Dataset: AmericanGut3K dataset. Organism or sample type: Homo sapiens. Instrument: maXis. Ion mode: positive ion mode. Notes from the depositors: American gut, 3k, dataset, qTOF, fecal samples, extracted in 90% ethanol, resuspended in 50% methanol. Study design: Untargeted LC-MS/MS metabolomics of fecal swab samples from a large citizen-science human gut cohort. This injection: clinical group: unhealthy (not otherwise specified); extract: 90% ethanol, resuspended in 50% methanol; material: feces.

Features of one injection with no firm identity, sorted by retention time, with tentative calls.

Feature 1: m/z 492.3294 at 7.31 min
81.0673 (5), 87.0441 (4, C4H7O2+), 89.0557 (9), 133.0831 (22), 171.1365 (20, C10H19O2+), 177.1096 (11), 188.1014 (13), 227.1990 (4, C14H27O2+), 232.1326 (4, C14H18NO2+), 239.2087 (3), 239.2423 (5), 283.2069 (6), 283.2624 (100, C18H35O2+), 284.2651 (29), 373.2109 (5), 490.1775 (4), 490.3199 (4), 490.3813 (4)
ID: Ion formula probably C28H46NO6+. This scan alone may not settle the call. (p = 0.75)

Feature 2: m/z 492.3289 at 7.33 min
89.0579 (17), 133.0823 (9), 166.0881 (4), 171.1371 (8, C10H19O2+), 177.1085 (8), 188.1026 (6), 239.2376 (7, C16H31O+), 283.2615 (100, C18H35O2+), 284.2662 (28), 285.2705 (4)
ID: Ion formula probably C28H46NO6+. This scan alone may not settle the call. (p = 0.72)

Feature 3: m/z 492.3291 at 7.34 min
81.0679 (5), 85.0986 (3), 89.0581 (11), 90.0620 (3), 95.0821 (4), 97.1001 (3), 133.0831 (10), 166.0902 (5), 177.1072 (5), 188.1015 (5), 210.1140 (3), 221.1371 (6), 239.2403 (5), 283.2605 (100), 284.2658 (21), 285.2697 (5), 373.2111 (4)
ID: Ion formula probably C28H46NO6+. This scan alone may not settle the call.

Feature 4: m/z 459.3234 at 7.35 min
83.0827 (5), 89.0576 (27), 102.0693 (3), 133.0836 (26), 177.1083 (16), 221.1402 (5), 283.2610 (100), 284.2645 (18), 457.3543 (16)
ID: Ion formula probably C27H43N2O4+. This scan alone may not settle the call.

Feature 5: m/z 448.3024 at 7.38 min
89.0563 (7), 98.9821 (24), 113.1309 (5), 133.0821 (10), 144.0745 (21), 155.0991 (5), 166.0883 (5), 171.1330 (10), 177.1040 (5), 178.1139 (5), 182.0818 (7, C9H12NO3+), 239.1452 (8), 239.2335 (6), 245.0938 (5), 255.2279 (5), 281.1500 (5), 283.2617 (100, C18H35O2+), 284.2701 (38)
ID: Ion formula probably C26H42NO5+. This scan alone may not settle the call. (p = 0.84)

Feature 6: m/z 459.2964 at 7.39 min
89.0570 (10), 102.0634 (3), 133.0831 (16), 175.0933 (3), 177.1096 (19), 221.1364 (5), 283.2622 (100, C18H35O2+), 284.2683 (10), 457.3369 (4), 459.2914 (84, C24H43O8+ precursor)
ID: Ion formula probably C24H43O8+. This scan alone may not settle the call. (p = 0.79)

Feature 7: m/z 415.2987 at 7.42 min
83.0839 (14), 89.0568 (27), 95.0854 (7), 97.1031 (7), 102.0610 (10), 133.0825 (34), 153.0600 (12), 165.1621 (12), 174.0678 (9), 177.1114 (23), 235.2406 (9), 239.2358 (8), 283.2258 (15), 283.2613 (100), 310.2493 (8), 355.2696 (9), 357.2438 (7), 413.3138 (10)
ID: Low-mass fragments fit 95.0854 C7H11+. No confident formula. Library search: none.

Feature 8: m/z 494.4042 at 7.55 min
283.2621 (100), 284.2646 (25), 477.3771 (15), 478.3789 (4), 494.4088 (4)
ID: Ion formula C26H56NO7+; adduct and structure open. Some main peaks are unassigned, so the spectrum may be mixed.

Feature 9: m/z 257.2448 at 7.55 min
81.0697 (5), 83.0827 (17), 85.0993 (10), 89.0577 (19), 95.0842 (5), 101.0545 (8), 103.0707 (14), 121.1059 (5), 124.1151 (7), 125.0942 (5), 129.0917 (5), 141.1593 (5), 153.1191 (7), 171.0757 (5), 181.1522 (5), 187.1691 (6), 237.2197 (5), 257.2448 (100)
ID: No confident formula. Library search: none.

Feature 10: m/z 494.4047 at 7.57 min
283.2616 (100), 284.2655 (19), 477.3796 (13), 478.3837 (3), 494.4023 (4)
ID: Ion formula C26H56NO7+; adduct and structure open. Some main peaks are unassigned, so the spectrum may be mixed.

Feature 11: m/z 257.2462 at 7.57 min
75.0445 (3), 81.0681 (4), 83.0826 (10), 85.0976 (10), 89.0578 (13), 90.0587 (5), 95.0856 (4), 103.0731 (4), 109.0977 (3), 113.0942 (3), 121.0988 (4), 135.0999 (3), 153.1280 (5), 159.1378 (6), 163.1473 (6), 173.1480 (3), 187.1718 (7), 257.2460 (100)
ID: Ion formula probably C16H33O2+.

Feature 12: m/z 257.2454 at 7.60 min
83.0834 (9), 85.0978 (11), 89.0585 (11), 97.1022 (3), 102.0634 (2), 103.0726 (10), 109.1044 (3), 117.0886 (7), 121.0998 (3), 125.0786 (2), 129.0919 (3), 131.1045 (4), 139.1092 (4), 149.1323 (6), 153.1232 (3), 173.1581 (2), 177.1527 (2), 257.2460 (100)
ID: Low-mass fragments fit 89.0585 C4H9O2+. No confident formula. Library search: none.

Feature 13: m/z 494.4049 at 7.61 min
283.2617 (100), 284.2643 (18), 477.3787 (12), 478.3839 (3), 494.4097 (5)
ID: Ion formula C26H56NO7+; adduct and structure open. Some main peaks are unassigned, so the spectrum may be mixed.

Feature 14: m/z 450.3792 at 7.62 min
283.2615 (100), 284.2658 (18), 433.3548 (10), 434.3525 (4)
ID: Ion formula C24H52NO6+; adduct and structure open. Some main peaks are unassigned, so the spectrum may be mixed.

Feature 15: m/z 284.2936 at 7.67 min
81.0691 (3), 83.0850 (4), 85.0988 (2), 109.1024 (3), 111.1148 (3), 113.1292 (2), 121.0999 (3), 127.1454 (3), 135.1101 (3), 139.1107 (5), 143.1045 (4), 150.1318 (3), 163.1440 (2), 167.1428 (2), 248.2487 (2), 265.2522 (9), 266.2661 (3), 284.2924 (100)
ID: Ion formula probably C18H38NO+.
